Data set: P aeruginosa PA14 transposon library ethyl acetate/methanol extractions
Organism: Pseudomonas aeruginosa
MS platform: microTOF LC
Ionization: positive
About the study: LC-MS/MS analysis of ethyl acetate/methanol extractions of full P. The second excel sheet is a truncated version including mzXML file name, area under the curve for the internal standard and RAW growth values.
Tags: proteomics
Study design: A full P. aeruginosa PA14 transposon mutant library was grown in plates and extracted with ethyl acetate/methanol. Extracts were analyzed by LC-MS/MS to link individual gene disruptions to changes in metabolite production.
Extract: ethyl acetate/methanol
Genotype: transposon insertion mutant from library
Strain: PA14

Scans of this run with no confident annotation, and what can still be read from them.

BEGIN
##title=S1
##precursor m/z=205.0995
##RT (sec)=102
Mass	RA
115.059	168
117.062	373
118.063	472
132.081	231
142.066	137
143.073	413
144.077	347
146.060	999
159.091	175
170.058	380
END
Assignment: Likely Tryptophan, NC(Cc1c[nH]c2ccccc12)C(=O)O (C11H12N2O2, [M+H]+). Likely class: Indoles and derivatives.
Annotated peaks: m/z 118.063 C8H8N+ (*c1c[nH]c2ccccc12); m/z 132.081 C9H10N+ (*Cc1c[nH]c2ccccc12); m/z 142.066 C10H8N+ loss of CH5NO2; m/z 146.060 C9H8NO+ loss of C2H5NO; m/z 159.091 C10H11N2+ tryptophan immonium
Candidates for C11H12N2O2 [M+H]+, with the chance of each: Tryptophan, NC(Cc1c[nH]c2ccccc12)C(=O)O: 71%; something else: 29%

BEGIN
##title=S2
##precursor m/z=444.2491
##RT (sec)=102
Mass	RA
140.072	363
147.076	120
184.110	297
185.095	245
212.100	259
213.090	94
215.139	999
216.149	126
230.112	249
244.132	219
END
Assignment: Likely formula C19H33N5O7 ([M+H]+, ion C19H34N5O7+). This scan alone may not settle the call.
Annotated peaks: m/z 140.072 C7H10NO2+; m/z 147.076 C5H11N2O3+; m/z 184.110 C13H14N+; m/z 185.095 C13H13O+; m/z 213.090 C14H13O2+; m/z 215.139 C10H19N2O3+; m/z 216.149 C13H18N3+

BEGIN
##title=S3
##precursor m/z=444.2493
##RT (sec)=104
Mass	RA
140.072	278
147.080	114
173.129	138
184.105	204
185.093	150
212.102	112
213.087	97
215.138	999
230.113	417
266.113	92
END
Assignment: Likely formula C19H33N5O7 ([M+H]+, ion C19H34N5O7+).
Annotated peaks: m/z 140.072 C7H10NO2+; m/z 147.080 C10H11O+; m/z 173.129 C8H17N2O2+; m/z 185.093 C8H13N2O3+; m/z 212.102 C9H14N3O3+; m/z 213.087 C9H13N2O4+; m/z 215.138 C10H19N2O3+; m/z 230.113 C9H16N3O4+
Candidates for C19H33N5O7 [M+H]+, with the chance of each: CC(C)C(NC(=O)C1CCCN1C(=O)C(NC(=O)C(N)CCC(N)=O)C(C)O)C(=O)O (in silico): 14%; CC(C)C(NC(=O)C1CCCN1C(=O)C(CCC(N)=O)NC(=O)C(N)C(C)O)C(=O)O (in silico): 3%; something else: 83%

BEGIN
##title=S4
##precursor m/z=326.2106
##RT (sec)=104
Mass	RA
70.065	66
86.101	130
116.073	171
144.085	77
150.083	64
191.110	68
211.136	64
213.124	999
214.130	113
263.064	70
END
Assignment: Best ion formula, uncertain: C16H28N3O4+. This scan alone may not settle the call.
Annotated peaks: m/z 70.065 C4H8N+; m/z 213.124 C10H17N2O3+ loss of C6H11NO
Candidates for C16H27N3O4 [M+H]+, with the chance of each: Ile-Pro-Pro, CCC(C)C(N)C(=O)N1CCCC1C(=O)N1CCCC1C(=O)O: 18%; Leu-Pro-Pro, CC(C)CC(N)C(=O)N1CCCC1C(=O)N1CCCC1C(=O)O: 16%; something else: 66%

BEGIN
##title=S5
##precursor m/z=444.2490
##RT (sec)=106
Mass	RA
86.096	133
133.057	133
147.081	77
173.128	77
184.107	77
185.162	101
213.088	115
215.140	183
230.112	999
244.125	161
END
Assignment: Likely formula C19H33N5O7 ([M+H]+, ion C19H34N5O7+). This scan alone may not settle the call.
Annotated peaks: m/z 86.096 C5H12N+; m/z 147.081 C10H11O+; m/z 173.128 C8H17N2O2+; m/z 184.107 C8H14N3O2+; m/z 213.088 C9H13N2O4+; m/z 215.140 C10H19N2O3+; m/z 244.125 C5H18N5O6+
Candidates for C19H33N5O7 [M+H]+, with the chance of each: CC(C)C(NC(=O)C1CCCN1C(=O)C(NC(=O)C(N)CCC(N)=O)C(C)O)C(=O)O (in silico): 11%; something else: 89%

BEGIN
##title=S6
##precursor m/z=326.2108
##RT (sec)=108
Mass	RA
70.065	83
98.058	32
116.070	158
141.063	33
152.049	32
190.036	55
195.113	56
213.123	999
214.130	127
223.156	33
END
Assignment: Best ion formula, uncertain: C16H28N3O4+. This scan alone may not settle the call.
Annotated peaks: m/z 70.065 C4H8N+; m/z 116.070 C5H10NO2+; m/z 195.113 C10H15N2O2+ loss of C6H13NO2; m/z 213.123 C10H17N2O3+ loss of C6H11NO
Candidates for C16H27N3O4 [M+H]+, with the chance of each: Ile-Pro-Pro, CCC(C)C(N)C(=O)N1CCCC1C(=O)N1CCCC1C(=O)O: 21%; Leu-Pro-Pro, CC(C)CC(N)C(=O)N1CCCC1C(=O)N1CCCC1C(=O)O: 19%; something else: 60%

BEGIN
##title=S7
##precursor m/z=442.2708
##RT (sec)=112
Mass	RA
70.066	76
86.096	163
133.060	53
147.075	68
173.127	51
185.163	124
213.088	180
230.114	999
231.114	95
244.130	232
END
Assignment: Likely formula C20H35N5O6 ([M+H]+, ion C20H36N5O6+).
Annotated peaks: m/z 70.066 C4H8N+; m/z 86.096 C5H12N+; m/z 133.060 C4H9N2O3+; m/z 230.114 C9H16N3O4+; m/z 244.130 C10H18N3O4+ loss of C10H18N2O2
Candidates for C20H35N5O6 [M+H]+, with the chance of each: CCC(C)C(N)C(=O)NC(C(=O)N1CCCC1C(=O)NC(CC(N)=O)C(=O)O)C(C)C (in silico): 6%; CC(C)CC(N)C(=O)NC(C(=O)N1CCCC1C(=O)NC(CC(N)=O)C(=O)O)C(C)C (in silico): 4%; something else: 90%

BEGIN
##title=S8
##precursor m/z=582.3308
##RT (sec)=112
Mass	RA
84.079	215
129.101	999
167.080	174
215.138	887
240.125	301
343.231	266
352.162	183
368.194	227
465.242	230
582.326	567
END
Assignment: Likely formula C26H43N7O8 ([M+H]+, ion C26H44N7O8+). This scan alone may not settle the call.
Annotated peaks: m/z 84.079 C5H10N+; m/z 129.101 C6H13N2O+; m/z 215.138 C10H19N2O3+; m/z 352.162 C15H22N5O5+; m/z 368.194 C16H26N5O5+; m/z 465.242 C21H33N6O6+ loss of C5H11NO2; m/z 582.326 precursor
